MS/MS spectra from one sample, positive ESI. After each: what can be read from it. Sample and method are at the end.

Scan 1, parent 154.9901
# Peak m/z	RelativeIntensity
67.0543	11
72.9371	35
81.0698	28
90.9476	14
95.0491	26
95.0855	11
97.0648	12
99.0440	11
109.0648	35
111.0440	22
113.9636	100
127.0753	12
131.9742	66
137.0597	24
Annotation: Reads as iron adduct ion (FeC4H7N2O+). Eluted at 0.9 min.

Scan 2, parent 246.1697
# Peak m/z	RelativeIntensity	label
85.0284	36	C4H5O2+
95.0855	16	C7H11+
100.1121	19	C6H14N+
118.1225	12	C6H16NO+
151.0752	13	C9H11O2+ loss of C3H13NO2
159.0439	25
165.0909	15	C10H13O2+ loss of C2H11NO2
173.0811	17	C8H13O4+ loss of C4H11N
183.1014	21	C10H15O3+ loss of C2H9NO
187.0965	20	C9H15O4+ loss of C3H9N
193.0858	15
211.0961	22
228.1594	15	C12H22NO3+ loss of H2O
246.1699	100	C12H24NO4+ precursor
Annotation: Tentative composition C12H24NO4+. Eluted at 0.9 min.

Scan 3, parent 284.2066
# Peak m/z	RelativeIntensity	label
89.0596	100	C4H9O2+
90.0629	6
103.0389	7	C4H7O3+
133.0858	59	C6H13O3+
134.0891	4
177.1120	12
239.1487	82	C10H23O6+ loss of C2H7N
240.1520	5
Annotation: [M+NH4]+ of C12H26O6; best candidate, uncertain: 3,6,9,12,15-Pentaoxaheptadecan-1-ol, CCOCCOCCOCCOCCOCCO. Likely class: Organooxygen compounds. Eluted at 1.0 min.
Possible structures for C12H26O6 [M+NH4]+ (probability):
  3,6,9,12,15-Pentaoxaheptadecan-1-ol, CCOCCOCCOCCOCCOCCO 0.55
  other 0.45

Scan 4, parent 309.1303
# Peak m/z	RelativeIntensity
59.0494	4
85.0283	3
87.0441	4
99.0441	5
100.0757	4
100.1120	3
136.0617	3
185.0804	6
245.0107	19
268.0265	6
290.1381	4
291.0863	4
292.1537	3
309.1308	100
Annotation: Low-mass fragments fit 136.0617 C5H6N5+, 100.1120 C6H14N+, 100.0757 C5H10NO+, 99.0441 C5H7O2+, 87.0441 C4H7O2+, 85.0283 C4H5O2+, 59.0494 C3H7O+. Eluted at 1.0 min.

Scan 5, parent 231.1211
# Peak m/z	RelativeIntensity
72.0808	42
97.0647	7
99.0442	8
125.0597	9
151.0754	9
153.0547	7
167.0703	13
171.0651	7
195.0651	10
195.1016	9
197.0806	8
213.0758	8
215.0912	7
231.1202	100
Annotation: Low-mass fragments fit 171.0651 C8H11O4+, 125.0597 C7H9O2+, 99.0442 C5H7O2+, 97.0647 C6H9O+, 72.0808 C4H10N+. Eluted at 1.0 min.

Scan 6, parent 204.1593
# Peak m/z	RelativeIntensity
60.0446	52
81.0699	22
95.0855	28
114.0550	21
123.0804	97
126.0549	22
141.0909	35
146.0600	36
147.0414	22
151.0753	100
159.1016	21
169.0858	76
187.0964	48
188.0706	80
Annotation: Tentative composition C10H22NO3+. This scan alone may not settle the call. Eluted at 1.0 min.

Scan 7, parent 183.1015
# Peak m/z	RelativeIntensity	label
93.0698	27	C7H9+ loss of C3H6O3
95.0854	27	C7H11+ loss of C3H4O3
97.0647	23	C6H9O+ loss of C4H6O2
99.0440	39	C5H7O2+ loss of C5H8O
113.9636	100
123.0803	50	C8H11O+ loss of C2H4O2
125.0596	74	C7H9O2+ loss of C3H6O
131.9742	53
137.0960	44	C9H13O+ loss of CH2O2
141.9585	30
155.1064	21	C9H15O2+ loss of CO
159.9690	45
165.0909	80	C10H13O2+ loss of H2O
183.1010	63	C10H15O3+ precursor
Annotation: Ion C10H15O3+, likely [M+H]+ of C10H14O3; structure open. Eluted at 1.0 min.

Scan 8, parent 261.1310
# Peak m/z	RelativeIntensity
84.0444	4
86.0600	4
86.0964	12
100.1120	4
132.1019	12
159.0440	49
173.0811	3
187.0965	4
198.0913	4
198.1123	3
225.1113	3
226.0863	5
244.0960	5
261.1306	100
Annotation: Low-mass fragments fit 132.1019 C6H14NO2+, 100.1120 C6H14N+, 86.0964 C5H12N+, 86.0600 C4H8NO+, 84.0444 C4H6NO+. Eluted at 1.0 min.

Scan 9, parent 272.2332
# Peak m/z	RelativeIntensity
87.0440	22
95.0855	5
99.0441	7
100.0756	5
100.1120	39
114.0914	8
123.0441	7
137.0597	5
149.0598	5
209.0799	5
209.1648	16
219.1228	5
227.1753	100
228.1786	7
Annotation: Ranked ion formulas (unconfirmed): C14H30N3O2+ (75% of fragment height). Losses from the precursor: C2H7N to 227.1753. Low-mass fragments fit 114.0914 C6H12NO+, 100.1120 C6H14N+, 99.0441 C5H7O2+, 95.0855 C7H11+, 87.0440 C4H7O2+. Eluted at 1.0 min.

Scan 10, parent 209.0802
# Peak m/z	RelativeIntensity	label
59.0494	37	C3H7O+
89.0596	58	C4H9O2+
103.0753	33
109.0647	25	C7H9O+
149.0596	30	C9H9O2+ loss of C2H4O2
149.0961	25
151.0753	35	C9H11O2+ loss of C2H2O2
163.0752	41	C10H11O2+ loss of CH2O2
177.0546	34	C10H9O3+ loss of CH4O
191.0338	28
191.0696	27	C11H11O3+ loss of H2O
191.1066	25
194.0573	26	C10H10O4+•
209.0794	100	C11H13O4+ precursor
Annotation: Tentative composition C11H13O4+. This scan alone may not settle the call. Eluted at 1.1 min.
Possible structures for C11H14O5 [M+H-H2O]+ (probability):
  Genipin, COC(=O)C1=COC(O)C2C(CO)=CCC12 0.19
  other 0.81

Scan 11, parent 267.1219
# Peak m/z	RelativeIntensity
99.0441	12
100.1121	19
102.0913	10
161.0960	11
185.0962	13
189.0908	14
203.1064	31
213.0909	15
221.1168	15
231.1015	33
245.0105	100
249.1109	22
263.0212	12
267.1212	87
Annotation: Tentative composition C14H19O5+. Eluted at 1.1 min.

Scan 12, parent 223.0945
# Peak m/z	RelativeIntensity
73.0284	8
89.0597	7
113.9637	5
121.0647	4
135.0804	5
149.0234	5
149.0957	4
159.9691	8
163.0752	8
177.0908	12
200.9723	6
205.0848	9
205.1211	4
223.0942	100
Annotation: Tentative composition C10H16NaO4+. Another ion of the same compound would help confirm this. Eluted at 1.1 min.

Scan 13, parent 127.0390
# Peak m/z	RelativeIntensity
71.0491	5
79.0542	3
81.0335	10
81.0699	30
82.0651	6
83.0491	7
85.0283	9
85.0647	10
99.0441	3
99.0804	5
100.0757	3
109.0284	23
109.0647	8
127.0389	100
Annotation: The ion is C6H7O3+. Eluted at 1.1 min.

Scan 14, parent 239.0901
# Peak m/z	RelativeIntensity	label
72.0808	37
89.0596	100	C4H9O2+
99.0440	9	C5H7O2+
105.0335	15	C7H5O+
133.0859	45	C6H13O3+
149.0233	11
163.0753	18	C10H11O2+ loss of H5NaO3
175.0752	12
179.0701	14	C10H11O3+ loss of H5NaO2
193.0856	27
220.0965	10
221.0793	21	C10H14NaO4+ loss of H2O
221.1158	10
239.0886	68	C10H16NaO5+ precursor
Annotation: Ion C10H16NaO5+, likely [M+Na]+ of C10H16O5; structure open. Eluted at 1.1 min.

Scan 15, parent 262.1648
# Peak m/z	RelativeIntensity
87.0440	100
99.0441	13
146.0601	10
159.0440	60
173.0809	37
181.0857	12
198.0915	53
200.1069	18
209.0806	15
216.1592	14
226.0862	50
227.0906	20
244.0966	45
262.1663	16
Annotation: Tentative composition C12H24NO5+. Eluted at 1.1 min.

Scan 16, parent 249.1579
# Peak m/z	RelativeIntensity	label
91.0542	3	C7H7+
99.0441	4	C5H7O2+
100.1121	8	C6H14N+
105.0334	3	C7H5O+
111.0804	3	C7H11O+
146.1175	4	C7H16NO2+
167.1067	3	C10H15O2+ loss of C2H7N2Na
169.0856	3
187.0961	3
204.1382	5
232.0763	12
232.0968	3
232.1333	3
249.1571	100	C12H22N2NaO2+ precursor
Annotation: Tentative composition C12H22N2NaO2+. Another ion of the same compound would help confirm this. Eluted at 1.1 min.

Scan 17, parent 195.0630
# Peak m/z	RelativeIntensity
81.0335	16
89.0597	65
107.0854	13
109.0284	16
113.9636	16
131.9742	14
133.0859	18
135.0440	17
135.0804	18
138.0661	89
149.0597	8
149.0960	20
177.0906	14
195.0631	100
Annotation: Tentative composition C8H12NaO4+. Eluted at 1.2 min.

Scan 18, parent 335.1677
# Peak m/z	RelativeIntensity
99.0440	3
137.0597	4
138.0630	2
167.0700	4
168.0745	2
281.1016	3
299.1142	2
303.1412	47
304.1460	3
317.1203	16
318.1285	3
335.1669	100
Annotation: Losses from the precursor: CH4O to 303.1412. Low-mass fragments fit 137.0597 C8H9O2+, 99.0440 C5H7O2+. Eluted at 1.2 min.

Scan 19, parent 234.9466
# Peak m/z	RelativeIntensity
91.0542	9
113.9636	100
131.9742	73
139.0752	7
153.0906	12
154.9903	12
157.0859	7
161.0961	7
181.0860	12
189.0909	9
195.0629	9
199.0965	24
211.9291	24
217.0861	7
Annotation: Reads as iron adduct ion (FeC4H7N2O4S+). Eluted at 1.2 min.

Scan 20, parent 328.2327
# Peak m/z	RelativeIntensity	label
89.0596	62	C4H9O2+
133.0859	48	C6H13O3+
177.1121	19	C8H17O4+
283.1749	100	C12H27O7+ loss of C2H7N
284.1782	9
328.2344	11	C14H34NO7+ precursor
Annotation: [M+NH4]+ of C14H30O7; best candidate, uncertain: CCOCCOCCOCCOCCOCCOCCO. Likely class: Organooxygen compounds. Eluted at 1.2 min.
Possible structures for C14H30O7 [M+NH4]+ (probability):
  CCOCCOCCOCCOCCOCCOCCO 0.63
  other 0.37

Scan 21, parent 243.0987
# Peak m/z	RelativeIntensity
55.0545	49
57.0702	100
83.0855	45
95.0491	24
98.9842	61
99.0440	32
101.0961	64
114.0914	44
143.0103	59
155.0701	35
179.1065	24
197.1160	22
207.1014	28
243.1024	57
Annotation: Low-mass fragments fit 155.0701 C8H11O3+, 114.0914 C6H12NO+, 101.0961 C6H13O+, 99.0440 C5H7O2+, 95.0491 C6H7O+, 83.0855 C6H11+, 57.0702 C4H9+, 55.0545 C4H7+. Eluted at 1.2 min.

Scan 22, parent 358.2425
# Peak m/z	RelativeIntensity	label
58.0654	16
72.0807	12
86.0963	8
87.0440	100	C4H7O2+
89.0596	34	C4H9O2+
99.0439	7	C5H7O2+
100.1121	14
103.0389	18	C4H7O3+
114.0915	9
131.0701	8	C6H11O3+
133.0858	21	C6H13O3+
175.0965	46	C8H15O4+
263.1488	29	C12H23O6+ loss of C3H13NO2
313.1857	15	C13H29O8+ loss of C2H7N
Annotation: Tentative composition C15H36NO8+. This scan alone may not settle the call. Eluted at 1.2 min.

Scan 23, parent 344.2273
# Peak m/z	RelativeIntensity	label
87.0440	100	C4H7O2+
89.0597	12	C4H9O2+ (piece *CCOCCO)
105.0335	7	C7H5O+
123.0440	6	C7H7O2+
131.0703	7	C6H11O3+
133.0858	7	C6H13O3+ (piece *CCOCCOCCO)
157.0859	4	C8H13O3+
163.0752	12	C10H11O2+
165.0546	5	C9H9O3+
175.0965	53	C8H15O4+
193.0495	10
263.1488	27	C12H23O6+ loss of C2H11NO2
326.2190	8
344.2278	6	C14H34NO8+ precursor
Annotation: Likely heptaethylene glycol, OCCOCCOCCOCCOCCOCCOCCO (C14H30O8, [M+NH4]+). Eluted at 1.3 min.
Possible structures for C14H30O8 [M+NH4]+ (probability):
  heptaethylene glycol, OCCOCCOCCOCCOCCOCCOCCO 0.76
  other 0.24

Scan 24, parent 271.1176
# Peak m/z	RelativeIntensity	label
81.0698	18	C6H9+
95.0855	21	C7H11+
99.0440	28	C5H7O2+
100.1122	17
105.0699	36	C8H9+
119.0854	23	C9H11+
147.0804	25	C10H11O+
165.0909	34	C10H13O2+
193.0859	67	C11H13O3+ loss of C2H6O3
207.1016	27	C12H15O3+ loss of CH2O2 + H2O
227.1753	43
235.0963	39	C13H15O4+ loss of 2 H2O
253.1065	41	C13H17O5+ loss of H2O
271.1176	100	C13H19O6+ precursor
Annotation: Ion C13H19O6+, likely [M+H]+ of C13H18O6; structure open. Eluted at 1.3 min.

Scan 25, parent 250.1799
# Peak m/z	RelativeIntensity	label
91.0542	3	C7H7+
99.0440	3	C5H7O2+
105.0336	3	C7H5O+
146.0963	3	C10H12N+
187.0963	3
190.0857	4
191.0700	3
204.1382	6	C13H18NO+ loss of C2H6O
205.0852	3
232.0766	11
232.1330	7
233.0785	3
233.1162	2
250.1799	100	C15H24NO2+ precursor
Annotation: Tentative composition C15H24NO2+. Eluted at 1.3 min.
Possible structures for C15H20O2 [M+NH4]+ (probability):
  C=C1C(=O)OC2CC3(C)CCCC(=C)C3CC12 0.26
  Atractylenolide II, C=C1CCCC2(C)CC3OC(=O)C(C)=C3CC12 0.06
  other 0.68

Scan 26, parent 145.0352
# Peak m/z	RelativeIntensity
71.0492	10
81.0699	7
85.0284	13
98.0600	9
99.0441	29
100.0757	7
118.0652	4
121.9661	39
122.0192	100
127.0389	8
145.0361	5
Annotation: Low-mass fragments fit 99.0441 C5H7O2+, 85.0284 C4H5O2+, 71.0492 C4H7O+. Eluted at 1.3 min.

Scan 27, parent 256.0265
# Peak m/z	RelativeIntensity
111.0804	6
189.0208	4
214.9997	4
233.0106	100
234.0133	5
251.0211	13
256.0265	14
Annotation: Reads as iron adduct ion (FeC9H14NO4+). Eluted at 1.4 min.

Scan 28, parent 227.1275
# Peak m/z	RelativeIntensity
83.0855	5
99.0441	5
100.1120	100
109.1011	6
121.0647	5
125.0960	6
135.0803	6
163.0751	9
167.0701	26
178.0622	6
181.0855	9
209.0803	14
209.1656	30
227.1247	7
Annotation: Ion C12H19O4+, likely [M+H]+ of C12H18O4; structure open. Some main peaks are unassigned, so the spectrum may be mixed. Eluted at 1.4 min.

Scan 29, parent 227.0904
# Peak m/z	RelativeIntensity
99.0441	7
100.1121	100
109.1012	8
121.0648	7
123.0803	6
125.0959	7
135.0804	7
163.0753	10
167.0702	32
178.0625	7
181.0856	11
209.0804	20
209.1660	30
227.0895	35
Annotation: Ion C11H15O5+, likely [M+H]+ of C11H14O5; structure open. Eluted at 1.4 min.

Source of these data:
Source given for the study: built environment
Instrument: Q Exactive
Study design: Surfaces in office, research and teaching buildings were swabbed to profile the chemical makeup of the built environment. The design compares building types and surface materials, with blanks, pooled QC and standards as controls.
Method: C18 positive ESI Q Exactive Plus
Material: wood surface swab
Surface location: Male Statue
Extract: 50% ethanol
Setting: teaching building
Title: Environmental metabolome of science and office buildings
